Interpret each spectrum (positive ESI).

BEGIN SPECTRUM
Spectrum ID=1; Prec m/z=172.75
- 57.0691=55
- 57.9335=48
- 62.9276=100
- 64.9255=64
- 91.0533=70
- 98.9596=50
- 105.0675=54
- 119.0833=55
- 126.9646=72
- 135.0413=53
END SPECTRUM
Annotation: No annotation. tR 30.0 min.

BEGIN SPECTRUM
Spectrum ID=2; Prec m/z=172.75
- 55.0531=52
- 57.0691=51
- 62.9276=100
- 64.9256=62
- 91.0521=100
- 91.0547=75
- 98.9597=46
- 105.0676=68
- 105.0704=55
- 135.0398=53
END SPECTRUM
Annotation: Not annotated. tR 29.9 min.

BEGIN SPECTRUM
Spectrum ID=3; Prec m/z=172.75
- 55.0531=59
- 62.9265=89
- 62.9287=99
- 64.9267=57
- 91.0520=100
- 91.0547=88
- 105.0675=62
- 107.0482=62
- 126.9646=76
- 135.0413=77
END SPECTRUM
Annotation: Not annotated. tR 30.0 min.

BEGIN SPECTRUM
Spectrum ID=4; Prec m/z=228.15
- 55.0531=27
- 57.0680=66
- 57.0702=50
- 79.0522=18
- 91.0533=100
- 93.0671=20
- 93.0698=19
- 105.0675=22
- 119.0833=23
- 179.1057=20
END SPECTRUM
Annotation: Low-mass fragments fit 93.0698 C7H9+, 57.0702 C4H9+. tR 30.0 min.

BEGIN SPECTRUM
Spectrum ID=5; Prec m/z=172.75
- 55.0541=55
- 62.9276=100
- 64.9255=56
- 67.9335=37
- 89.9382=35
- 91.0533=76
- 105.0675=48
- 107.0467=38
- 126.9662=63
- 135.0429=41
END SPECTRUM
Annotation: Unassigned. tR 29.9 min.

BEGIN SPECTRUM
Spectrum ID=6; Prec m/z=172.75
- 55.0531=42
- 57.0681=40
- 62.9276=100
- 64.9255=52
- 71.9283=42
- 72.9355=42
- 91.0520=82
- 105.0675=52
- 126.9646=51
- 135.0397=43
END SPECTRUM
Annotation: No annotation. tR 29.9 min.

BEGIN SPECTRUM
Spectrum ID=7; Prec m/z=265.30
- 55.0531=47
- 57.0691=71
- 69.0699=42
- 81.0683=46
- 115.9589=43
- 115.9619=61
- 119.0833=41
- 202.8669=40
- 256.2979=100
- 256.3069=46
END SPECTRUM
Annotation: No annotation. tR 29.9 min.

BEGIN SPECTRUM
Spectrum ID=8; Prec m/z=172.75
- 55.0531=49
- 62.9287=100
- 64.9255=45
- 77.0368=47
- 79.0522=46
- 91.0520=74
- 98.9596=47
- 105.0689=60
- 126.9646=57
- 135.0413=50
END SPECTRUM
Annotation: Unassigned. tR 29.9 min.

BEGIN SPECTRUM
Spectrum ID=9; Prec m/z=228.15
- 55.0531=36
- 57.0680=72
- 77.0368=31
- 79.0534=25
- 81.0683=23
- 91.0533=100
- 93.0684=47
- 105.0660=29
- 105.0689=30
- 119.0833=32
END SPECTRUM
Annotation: Unknown. tR 30.0 min.

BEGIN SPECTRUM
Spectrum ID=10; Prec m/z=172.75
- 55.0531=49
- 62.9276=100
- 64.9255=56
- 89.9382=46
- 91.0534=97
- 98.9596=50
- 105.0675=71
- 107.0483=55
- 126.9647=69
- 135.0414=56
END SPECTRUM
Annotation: Unassigned. tR 29.9 min.

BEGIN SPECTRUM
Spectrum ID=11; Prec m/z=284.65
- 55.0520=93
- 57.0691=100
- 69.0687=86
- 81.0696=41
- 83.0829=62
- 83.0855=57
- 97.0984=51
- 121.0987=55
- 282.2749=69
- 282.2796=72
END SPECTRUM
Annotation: Low-mass fragments fit 83.0855 C6H11+, 81.0696 C6H9+. tR 30.0 min.

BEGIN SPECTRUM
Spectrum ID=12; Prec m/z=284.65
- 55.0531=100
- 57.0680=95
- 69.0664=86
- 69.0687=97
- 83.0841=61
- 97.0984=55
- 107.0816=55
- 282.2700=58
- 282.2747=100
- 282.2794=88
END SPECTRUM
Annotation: Unassigned. tR 30.0 min.

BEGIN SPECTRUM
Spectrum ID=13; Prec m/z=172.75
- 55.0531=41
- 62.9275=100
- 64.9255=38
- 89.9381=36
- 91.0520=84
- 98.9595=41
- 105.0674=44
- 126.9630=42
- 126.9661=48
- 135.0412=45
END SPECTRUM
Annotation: No confident match or formula. tR 30.0 min.

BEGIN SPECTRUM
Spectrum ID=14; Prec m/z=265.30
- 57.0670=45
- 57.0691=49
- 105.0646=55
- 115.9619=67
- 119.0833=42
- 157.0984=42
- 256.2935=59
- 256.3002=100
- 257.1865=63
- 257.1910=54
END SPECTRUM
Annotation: Unknown. tR 30.0 min.

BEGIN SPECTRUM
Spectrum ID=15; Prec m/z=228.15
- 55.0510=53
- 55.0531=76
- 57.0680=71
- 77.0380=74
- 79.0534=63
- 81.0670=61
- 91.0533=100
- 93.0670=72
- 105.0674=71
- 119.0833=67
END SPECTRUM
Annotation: Unassigned. tR 30.0 min.

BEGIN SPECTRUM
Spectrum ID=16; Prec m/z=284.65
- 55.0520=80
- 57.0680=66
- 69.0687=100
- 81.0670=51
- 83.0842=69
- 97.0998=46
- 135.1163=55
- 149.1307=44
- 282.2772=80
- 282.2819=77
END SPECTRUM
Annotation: No confident match or formula. tR 29.9 min.

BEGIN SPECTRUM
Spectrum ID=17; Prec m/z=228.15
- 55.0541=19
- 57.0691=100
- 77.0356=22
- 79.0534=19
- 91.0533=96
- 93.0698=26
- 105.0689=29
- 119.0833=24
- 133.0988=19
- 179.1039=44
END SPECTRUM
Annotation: Low-mass fragments fit 93.0698 C7H9+, 55.0541 C4H7+. tR 30.0 min.

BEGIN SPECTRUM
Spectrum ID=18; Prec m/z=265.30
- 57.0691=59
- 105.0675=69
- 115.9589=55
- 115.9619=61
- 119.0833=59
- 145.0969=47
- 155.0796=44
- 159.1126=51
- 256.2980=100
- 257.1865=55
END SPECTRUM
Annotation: Unassigned. tR 30.0 min.

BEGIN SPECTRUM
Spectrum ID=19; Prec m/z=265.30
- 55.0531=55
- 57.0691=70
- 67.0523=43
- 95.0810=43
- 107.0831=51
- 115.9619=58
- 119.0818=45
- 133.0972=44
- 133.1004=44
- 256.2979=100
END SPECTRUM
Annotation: Unknown. tR 29.9 min.

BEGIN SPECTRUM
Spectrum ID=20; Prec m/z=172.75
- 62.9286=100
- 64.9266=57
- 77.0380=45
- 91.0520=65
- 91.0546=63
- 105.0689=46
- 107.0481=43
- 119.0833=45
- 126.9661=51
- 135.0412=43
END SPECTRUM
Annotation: Unknown. tR 30.0 min.

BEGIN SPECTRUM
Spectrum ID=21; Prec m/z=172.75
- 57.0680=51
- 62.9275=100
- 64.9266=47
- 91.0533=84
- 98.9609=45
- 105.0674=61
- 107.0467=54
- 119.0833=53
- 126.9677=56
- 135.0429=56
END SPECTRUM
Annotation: Unknown. tR 30.0 min.

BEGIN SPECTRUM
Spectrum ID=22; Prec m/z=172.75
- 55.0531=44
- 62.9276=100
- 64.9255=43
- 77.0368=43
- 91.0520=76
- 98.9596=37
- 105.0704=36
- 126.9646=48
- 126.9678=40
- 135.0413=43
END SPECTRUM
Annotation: Not annotated. tR 30.0 min.

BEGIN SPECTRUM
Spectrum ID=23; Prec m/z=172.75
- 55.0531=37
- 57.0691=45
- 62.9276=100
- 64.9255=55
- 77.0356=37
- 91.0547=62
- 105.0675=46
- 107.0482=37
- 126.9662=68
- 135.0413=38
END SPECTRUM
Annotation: Unknown. tR 30.0 min.

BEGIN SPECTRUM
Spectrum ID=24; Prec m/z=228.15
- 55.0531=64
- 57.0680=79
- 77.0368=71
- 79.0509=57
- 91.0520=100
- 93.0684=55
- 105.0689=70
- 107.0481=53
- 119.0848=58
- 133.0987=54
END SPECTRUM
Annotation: Unknown. tR 30.0 min.

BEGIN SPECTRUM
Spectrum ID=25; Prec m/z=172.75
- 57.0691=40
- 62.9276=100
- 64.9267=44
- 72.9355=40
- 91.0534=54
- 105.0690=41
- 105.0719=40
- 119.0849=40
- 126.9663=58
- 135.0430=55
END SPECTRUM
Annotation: Not annotated. tR 29.9 min.

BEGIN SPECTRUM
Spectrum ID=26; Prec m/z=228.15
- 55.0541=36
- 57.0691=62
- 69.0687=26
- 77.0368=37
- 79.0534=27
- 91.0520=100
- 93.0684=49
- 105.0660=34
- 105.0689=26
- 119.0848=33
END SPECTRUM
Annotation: Low-mass fragments fit 55.0541 C4H7+. tR 30.0 min.

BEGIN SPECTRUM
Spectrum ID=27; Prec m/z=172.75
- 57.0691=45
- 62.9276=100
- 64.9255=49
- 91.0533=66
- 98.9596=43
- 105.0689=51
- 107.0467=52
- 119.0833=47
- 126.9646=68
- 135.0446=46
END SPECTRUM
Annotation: No annotation. tR 30.0 min.

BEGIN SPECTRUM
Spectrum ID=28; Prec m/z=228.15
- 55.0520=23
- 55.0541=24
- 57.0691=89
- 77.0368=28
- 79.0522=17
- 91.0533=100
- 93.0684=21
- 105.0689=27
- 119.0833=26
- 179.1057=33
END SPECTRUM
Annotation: Low-mass fragments fit 55.0541 C4H7+. tR 30.0 min.

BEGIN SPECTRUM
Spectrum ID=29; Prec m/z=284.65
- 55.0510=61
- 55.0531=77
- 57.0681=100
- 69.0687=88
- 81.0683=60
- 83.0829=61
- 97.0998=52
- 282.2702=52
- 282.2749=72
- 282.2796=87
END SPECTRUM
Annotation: Unassigned. tR 29.9 min.

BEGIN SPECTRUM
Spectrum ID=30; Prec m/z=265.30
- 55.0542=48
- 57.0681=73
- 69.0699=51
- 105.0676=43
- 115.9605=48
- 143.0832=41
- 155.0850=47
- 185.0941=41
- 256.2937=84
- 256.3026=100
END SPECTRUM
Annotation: Low-mass fragments fit 55.0542 C4H7+. tR 29.9 min.

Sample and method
Organism listed for the study: Water
Preparation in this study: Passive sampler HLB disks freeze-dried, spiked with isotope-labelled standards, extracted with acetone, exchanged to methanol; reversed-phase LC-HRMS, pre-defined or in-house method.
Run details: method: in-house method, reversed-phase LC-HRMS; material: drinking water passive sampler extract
Keywords: Network
